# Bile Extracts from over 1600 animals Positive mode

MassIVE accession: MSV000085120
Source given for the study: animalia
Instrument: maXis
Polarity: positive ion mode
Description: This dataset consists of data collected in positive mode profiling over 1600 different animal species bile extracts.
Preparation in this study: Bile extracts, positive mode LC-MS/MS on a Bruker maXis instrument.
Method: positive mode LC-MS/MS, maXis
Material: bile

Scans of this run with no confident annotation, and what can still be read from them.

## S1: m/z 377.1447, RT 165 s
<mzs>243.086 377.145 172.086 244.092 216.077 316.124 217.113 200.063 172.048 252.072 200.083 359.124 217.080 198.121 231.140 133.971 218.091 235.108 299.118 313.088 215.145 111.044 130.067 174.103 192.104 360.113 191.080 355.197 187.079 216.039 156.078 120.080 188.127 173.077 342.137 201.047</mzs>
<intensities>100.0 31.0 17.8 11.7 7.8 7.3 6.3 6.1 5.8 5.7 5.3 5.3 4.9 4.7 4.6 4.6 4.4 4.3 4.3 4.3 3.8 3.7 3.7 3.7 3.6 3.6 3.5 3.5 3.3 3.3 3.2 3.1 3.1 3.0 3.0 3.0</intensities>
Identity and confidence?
[M+H]+ of C17H20N4O6, probably Riboflavin, Cc1cc2nc3c(=O)[nH]c(=O)nc-3n(CC(O)C(O)C(O)CO)c2cc1C.
Ranked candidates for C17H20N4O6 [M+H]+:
  Riboflavin, Cc1cc2nc3c(=O)[nH]c(=O)nc-3n(CC(O)C(O)C(O)CO)c2cc1C 0.71
  Cc1cc2nc(-c3nnco3)c(=O)n(CC(O)C(O)C(O)CO)c2cc1C 0.08
  Cc1cc2nc3[nH]c(=O)n(CC(O)C(O)C(O)CO)c(=O)c3nc2cc1C 0.05
  not listed 0.16

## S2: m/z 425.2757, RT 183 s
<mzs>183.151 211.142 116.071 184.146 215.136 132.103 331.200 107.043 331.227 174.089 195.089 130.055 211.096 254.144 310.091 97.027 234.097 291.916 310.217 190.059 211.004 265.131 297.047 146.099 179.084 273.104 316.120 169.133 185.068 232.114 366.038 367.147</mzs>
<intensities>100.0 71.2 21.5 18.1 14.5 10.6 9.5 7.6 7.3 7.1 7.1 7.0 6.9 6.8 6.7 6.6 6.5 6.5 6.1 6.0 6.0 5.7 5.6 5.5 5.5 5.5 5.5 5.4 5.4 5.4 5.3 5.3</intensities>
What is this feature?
Low-mass fragments fit 132.103 C6H14NO2+, 116.071 C5H10NO2+. No formula scored well. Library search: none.

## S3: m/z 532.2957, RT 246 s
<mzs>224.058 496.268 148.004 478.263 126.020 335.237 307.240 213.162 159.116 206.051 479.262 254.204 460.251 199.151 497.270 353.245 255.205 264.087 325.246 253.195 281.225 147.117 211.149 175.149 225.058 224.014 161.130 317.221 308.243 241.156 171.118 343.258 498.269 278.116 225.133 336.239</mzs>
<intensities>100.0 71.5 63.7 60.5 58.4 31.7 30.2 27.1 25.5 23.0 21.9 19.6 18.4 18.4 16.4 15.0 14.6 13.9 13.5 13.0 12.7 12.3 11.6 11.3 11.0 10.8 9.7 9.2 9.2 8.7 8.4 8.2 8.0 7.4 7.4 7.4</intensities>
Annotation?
Losses from the precursor: 3 H2O to 478.263. Ion formula probably C26H46NO8S+.

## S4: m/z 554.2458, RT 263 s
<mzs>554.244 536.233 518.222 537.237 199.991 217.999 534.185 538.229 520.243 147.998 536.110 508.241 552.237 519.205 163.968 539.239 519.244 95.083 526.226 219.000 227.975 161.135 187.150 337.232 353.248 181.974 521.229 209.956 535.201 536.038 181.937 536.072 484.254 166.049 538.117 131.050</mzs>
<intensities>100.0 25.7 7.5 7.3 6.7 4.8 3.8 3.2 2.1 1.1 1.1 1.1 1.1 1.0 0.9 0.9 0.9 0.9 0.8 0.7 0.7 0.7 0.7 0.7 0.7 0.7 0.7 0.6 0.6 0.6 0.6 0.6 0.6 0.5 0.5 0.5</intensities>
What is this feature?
Losses from the precursor: H2O to 536.233, 2 H2O to 518.222. Ion formula probably C29H36N3O8+. A better scan would help confirm this.

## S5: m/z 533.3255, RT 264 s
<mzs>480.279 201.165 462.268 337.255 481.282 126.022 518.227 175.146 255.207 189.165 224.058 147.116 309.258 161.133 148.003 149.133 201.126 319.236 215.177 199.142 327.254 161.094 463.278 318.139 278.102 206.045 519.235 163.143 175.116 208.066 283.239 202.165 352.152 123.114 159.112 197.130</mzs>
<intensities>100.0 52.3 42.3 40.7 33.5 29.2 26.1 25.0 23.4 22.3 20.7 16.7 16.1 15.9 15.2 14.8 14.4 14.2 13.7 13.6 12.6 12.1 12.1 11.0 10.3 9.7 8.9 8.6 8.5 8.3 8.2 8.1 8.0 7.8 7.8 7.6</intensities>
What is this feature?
[M+NH4]+ of C26H45NO7S, probably CC(CC(O)C(=O)NCCS(=O)(=O)O)C1CCC2C3C(O)CC4CC(O)CCC4(C)C3CCC12C. Class: Steroids and steroid derivatives.
Ranked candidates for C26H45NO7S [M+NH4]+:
  CC(CC(O)C(=O)NCCS(=O)(=O)O)C1CCC2C3C(O)CC4CC(O)CCC4(C)C3CCC12C 0.78
  not listed 0.22

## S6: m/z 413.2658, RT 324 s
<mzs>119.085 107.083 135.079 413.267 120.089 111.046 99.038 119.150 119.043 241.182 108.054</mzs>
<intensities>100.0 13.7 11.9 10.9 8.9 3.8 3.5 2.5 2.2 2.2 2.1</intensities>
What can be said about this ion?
Tentatively 7alpha-hydroxy-3-oxo-5beta-cholan-24-oate, CC(CCC(=O)O)C1CCC2C3C(O)CC4CC(=O)CCC4(C)C3CCC12C or a related isomer (C24H38O4, [M+Na]+).
Ranked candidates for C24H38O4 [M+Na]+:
  7alpha-hydroxy-3-oxo-5beta-cholan-24-oate, CC(CCC(=O)O)C1CCC2C3C(O)CC4CC(=O)CCC4(C)C3CCC12C 0.26
  CC(CCC(=O)O)C1CCC2C3CC(=O)C4CC(O)CCC4(C)C3CCC12C 0.17
  Apocholic acid, CC(CCC(=O)O)C1CCC2=C3CCC4CC(O)CCC4(C)C3CC(O)C21C 0.13
  3beta-Hydroxy-11-oxo-5beta-cholan-24-oic Acid, CC(CCC(=O)O)C1CCC2C3CCC4CC(O)CCC4(C)C3C(=O)CC12C 0.07
  not listed 0.37

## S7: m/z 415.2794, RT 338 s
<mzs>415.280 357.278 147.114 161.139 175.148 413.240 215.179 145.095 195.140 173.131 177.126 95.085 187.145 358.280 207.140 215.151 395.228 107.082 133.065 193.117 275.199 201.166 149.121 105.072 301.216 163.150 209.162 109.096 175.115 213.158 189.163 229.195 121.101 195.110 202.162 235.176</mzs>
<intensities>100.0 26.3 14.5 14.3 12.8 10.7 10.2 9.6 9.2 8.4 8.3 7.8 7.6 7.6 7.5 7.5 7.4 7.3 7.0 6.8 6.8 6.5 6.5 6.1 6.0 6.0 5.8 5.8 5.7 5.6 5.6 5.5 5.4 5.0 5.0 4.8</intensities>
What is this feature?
Tentatively Hyodeoxycholic acid, CC(CCC(=O)O)C1CCC2C3CC(O)C4CC(O)CCC4(C)C3CCC12C or a related isomer (C24H40O4, [M+Na]+).
Ranked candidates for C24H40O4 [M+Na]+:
  Deoxycholic acid, CC(CCC(=O)O)C1CCC2C3CCC4CC(O)CCC4(C)C3CC(O)C12C 0.07
  ChenoDeoxyCholic acid, CC(CCC(=O)O)C1CCC2C3C(O)CC4CC(O)CCC4(C)C3CCC12C 0.03
  Hyodeoxycholic acid, CC(CCC(=O)O)C1CCC2C3CC(O)C4CC(O)CCC4(C)C3CCC12C 0.03
  not listed 0.87

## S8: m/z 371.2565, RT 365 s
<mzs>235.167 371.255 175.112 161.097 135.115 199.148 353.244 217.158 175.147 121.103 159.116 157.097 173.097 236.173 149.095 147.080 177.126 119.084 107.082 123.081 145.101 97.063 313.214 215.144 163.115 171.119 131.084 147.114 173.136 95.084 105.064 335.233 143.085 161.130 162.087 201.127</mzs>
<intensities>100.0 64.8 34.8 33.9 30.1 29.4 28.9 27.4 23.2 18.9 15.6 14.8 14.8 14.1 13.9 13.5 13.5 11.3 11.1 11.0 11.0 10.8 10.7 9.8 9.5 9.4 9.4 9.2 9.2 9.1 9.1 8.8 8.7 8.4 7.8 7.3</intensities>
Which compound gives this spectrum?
Losses from the precursor: H2O to 353.244. [M+H]+ of C24H34O3, probably 3-oxochola-4,6-dien-24-oate, CC(CCC(=O)O)C1CCC2C3C=CC4=CC(=O)CCC4(C)C3CCC12C.
Ranked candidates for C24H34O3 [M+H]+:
  3-oxochola-4,6-dien-24-oate, CC(CCC(=O)O)C1CCC2C3C=CC4=CC(=O)CCC4(C)C3CCC12C 0.84
  C=CCC1CC2=CC(=O)CCC2(C)C2CCC3(C)C(CC(=O)O)CCC3C12 0.03
  not listed 0.13
